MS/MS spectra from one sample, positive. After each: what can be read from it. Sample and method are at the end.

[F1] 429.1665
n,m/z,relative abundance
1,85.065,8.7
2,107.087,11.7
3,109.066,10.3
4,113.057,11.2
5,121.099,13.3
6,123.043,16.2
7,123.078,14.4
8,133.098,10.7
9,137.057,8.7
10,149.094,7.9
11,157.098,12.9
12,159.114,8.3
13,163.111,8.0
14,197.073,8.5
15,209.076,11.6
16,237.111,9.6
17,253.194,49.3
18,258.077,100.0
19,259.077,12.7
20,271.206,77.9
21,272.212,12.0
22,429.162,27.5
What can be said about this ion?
Ion formula probably C21H30ClO7+. This scan alone may not settle the call. Observed at 4.1 min.

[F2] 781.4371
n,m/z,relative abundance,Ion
1,85.029,4.8,C4H5O2+
2,123.040,6.4,
3,123.083,7.6,
4,129.053,20.3,C6H9O3+
5,137.056,5.5,
6,147.065,24.6,C6H11O4+
7,193.083,4.7,
8,205.076,6.3,
9,209.076,4.8,
10,253.194,26.0,C19H25+
11,254.194,5.6,
12,271.206,14.1,C19H27O+
13,377.275,5.1,
14,398.241,100.0,
15,399.241,14.8,
16,579.317,6.6,C31H47O10+
17,703.409,30.2,C39H59O11+ (loss of C2H6O3)
18,704.412,10.5,
19,705.407,5.0,C35H61O14+ (loss of C6H4)
20,763.432,6.7,
21,764.425,7.0,
22,781.432,7.3,C41H65O14+ (precursor)
Identity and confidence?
C41H65O14+; most likely C41H64O14 as [M+H]+. No structure assigned. Confidence 0.72. Observed at 4.4 min.

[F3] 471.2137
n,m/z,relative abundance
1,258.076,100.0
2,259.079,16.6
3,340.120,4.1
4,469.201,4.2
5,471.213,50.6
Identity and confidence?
Ion formula probably C25H36KO6+. Another ion of the same compound would help confirm this. Much of the strong signal is not assigned to this ion. Observed at 4.5 min.

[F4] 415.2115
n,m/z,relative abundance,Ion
1,97.066,5.4,
2,99.045,9.5,
3,107.085,18.2,C8H11+
4,109.064,5.1,C7H9O+
5,109.101,6.2,C8H13+
6,111.078,5.3,
7,119.085,100.0,C9H11+
8,120.089,15.2,
9,121.061,5.1,
10,123.041,15.0,
11,123.081,8.2,C8H11O+
12,125.059,7.6,C7H9O2+
13,135.079,19.3,C9H11O+
14,139.073,6.2,
15,141.053,6.3,C7H9O3+
16,153.057,7.8,
17,155.064,6.6,
18,165.097,5.4,
19,209.072,11.0,
20,223.095,9.7,C12H15O4+ (loss of C12H16O2)
21,255.115,10.0,
22,319.184,5.0,
Annotation?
C24H31O6+; most likely C24H30O6 as [M+H]+. No structure assigned. Confidence 0.81. Observed at 4.6 min.

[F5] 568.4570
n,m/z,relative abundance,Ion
1,81.070,2.0,
2,102.090,8.6,C5H12NO+
3,123.116,17.5,C9H15+
4,311.294,30.4,C20H39O2+
5,312.299,6.5,
6,328.319,3.0,
7,368.352,100.0,C23H46NO2+
8,369.355,25.3,
9,370.360,3.3,
10,394.368,5.8,C25H48NO2+ (loss of C8H14O4)
11,568.459,24.8,C33H62NO6+ (precursor)
What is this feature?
C33H62NO6+; most likely C33H61NO6 as [M+H]+. No structure assigned. Confidence 0.85. Observed at 5.6 min.
Possible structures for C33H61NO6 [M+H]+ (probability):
  CCCCCCCCCCCCCCCCCC(=O)OCCN1C(C)(C)CC(OC(=O)CCC(=O)O)CC1(C)C (in silico): 0.21
  something else: 0.79

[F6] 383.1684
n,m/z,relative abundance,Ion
1,83.047,26.8,
2,107.084,24.2,C8H11+
3,109.100,64.2,C8H13+
4,121.063,57.1,
5,121.100,48.7,C9H13+
6,123.040,100.0,
7,123.079,54.0,C8H11O+
8,125.094,29.7,
9,149.131,35.3,C11H17+
10,153.052,24.7,
11,165.092,32.1,C10H13O2+
12,179.068,27.4,
13,179.106,30.8,C11H15O2+
14,181.084,42.1,C10H13O3+
15,183.064,32.6,C9H11O4+
16,195.099,32.1,
17,209.078,40.3,
18,253.106,53.4,C13H17O5+ (loss of C6H10O3)
19,255.120,62.6,C13H19O5+ (loss of C6H8O3)
20,265.106,32.9,C14H17O5+ (loss of C5H10O3)
21,267.118,32.4,
22,309.128,23.7,
Annotation?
Ion formula probably C19H27O8+. This scan alone may not settle the call. Confidence 0.80. Observed at 5.6 min.

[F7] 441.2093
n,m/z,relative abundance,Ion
1,97.066,36.3,C6H9O+
2,109.102,44.4,
3,121.061,27.8,C6H10NaO+
4,123.041,81.4,
5,123.080,81.0,C8H11O+
6,123.119,33.4,
7,137.058,47.3,
8,139.074,39.7,C8H11O2+
9,163.074,29.8,C10H11O2+
10,177.091,41.3,C11H13O2+
11,179.068,35.9,C8H12NaO3+
12,193.080,41.7,
13,193.121,28.2,C12H17O2+
14,195.100,37.2,C11H15O3+
15,209.081,100.0,
16,237.108,58.5,
17,251.128,61.7,C14H19O4+ (loss of C6H15NaO5)
18,255.124,50.7,
19,267.120,35.0,
20,438.410,34.1,
21,439.236,39.0,
22,441.206,40.1,C20H34NaO9+ (precursor)
Annotation?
Ion formula probably C20H34NaO9+. This scan alone may not settle the call. Confidence 0.70. Observed at 5.9 min.

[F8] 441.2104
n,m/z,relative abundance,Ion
1,121.098,22.9,
2,123.041,100.0,
3,123.079,33.5,C6H12NaO+
4,125.024,24.7,C6H5O3+
5,137.056,20.6,
6,139.111,19.4,C9H15O+
7,151.075,27.1,C9H11O2+
8,165.088,21.6,C8H14NaO2+
9,179.066,52.1,
10,181.091,21.0,
11,197.082,27.2,C10H13O4+
12,209.080,65.5,
13,223.097,20.4,C12H15O4+
14,237.110,58.6,
15,251.124,55.1,C12H20NaO4+ (loss of C8H14O5)
16,253.104,34.5,C11H18NaO5+ (loss of C9H16O4)
17,255.119,44.3,C11H20NaO5+ (loss of C9H14O4)
18,267.123,24.9,C14H19O5+ (loss of C6H15NaO4)
19,295.145,34.1,
20,311.151,25.3,
21,438.403,20.2,
22,441.210,19.8,C20H34NaO9+ (precursor)
What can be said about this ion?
C20H34NaO9+; most likely C20H34O9 as [M+Na]+. No structure assigned. This scan alone may not settle the call. Confidence 0.71. Observed at 5.9 min.

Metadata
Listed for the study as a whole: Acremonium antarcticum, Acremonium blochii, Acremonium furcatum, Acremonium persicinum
MS platform: impact HD
Preparation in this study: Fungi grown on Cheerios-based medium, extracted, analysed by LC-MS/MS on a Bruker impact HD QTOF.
Sample metadata: medium: Cheerios-based medium; method: LC-MS/MS, Bruker impact HD
Title: Metabolomic fungi samples grown on a Cheerios-based medium
Accession: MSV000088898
